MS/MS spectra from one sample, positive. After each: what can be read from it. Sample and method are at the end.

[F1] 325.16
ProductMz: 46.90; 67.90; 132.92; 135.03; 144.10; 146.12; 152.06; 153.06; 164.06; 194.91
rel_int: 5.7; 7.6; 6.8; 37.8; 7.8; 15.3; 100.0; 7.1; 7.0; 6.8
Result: Tentatively Valacyclovir, CC(C)C(N)C(=O)OCCOCn1cnc2c(O)nc(N)nc21 (C13H20N6O4, [M+H]+). Confidence 0.58. RT 117 s.
Chance of each structure for C13H20N6O4 [M+H]+: Valacyclovir, CC(C)C(N)C(=O)OCCOCn1cnc2c(O)nc(N)nc21, p=0.58; not listed, p=0.42

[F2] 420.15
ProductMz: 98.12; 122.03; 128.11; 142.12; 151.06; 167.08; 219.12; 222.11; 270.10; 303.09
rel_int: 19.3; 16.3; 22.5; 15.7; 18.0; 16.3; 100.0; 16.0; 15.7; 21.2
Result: Best ion formula, uncertain: C21H27ClN3O2S+. A better scan would help confirm this. Confidence 0.74. RT 205 s.
Chance of each structure for C21H26ClN3O2S [M+H]+: O=S1c2ccccc2N(CCCN2CCN(CCO)CC2)c2cc(Cl)ccc21, p=0.27; OCCN1CCN(CCCN2c3ccc(O)cc3Sc3ccc(Cl)cc32)CC1, p=0.05; not listed, p=0.68

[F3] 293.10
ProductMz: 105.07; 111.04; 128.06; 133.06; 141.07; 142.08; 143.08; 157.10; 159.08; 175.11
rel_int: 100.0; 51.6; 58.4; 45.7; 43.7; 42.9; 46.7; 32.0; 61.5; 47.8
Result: Best ion formula, uncertain: C15H17O6+. Confidence 0.68. RT 228 s.

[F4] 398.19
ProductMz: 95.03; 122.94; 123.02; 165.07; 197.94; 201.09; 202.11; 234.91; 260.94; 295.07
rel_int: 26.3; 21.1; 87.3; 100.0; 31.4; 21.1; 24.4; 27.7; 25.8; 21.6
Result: Best ion formula, uncertain: C22H25FN3O3+. RT 230 s.

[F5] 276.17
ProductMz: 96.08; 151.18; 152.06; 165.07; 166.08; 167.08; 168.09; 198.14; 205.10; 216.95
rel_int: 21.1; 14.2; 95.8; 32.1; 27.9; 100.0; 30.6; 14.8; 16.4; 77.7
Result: Best ion formula, uncertain: C20H22N+. Another ion of the same compound would help confirm this. Confidence 0.89. RT 294 s.

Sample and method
Mass spectrometer: maXis
Extract: methanol
Dose: 10 µM
Run type: standard
Dataset: NIH Pharmacologically Active Library
Accession: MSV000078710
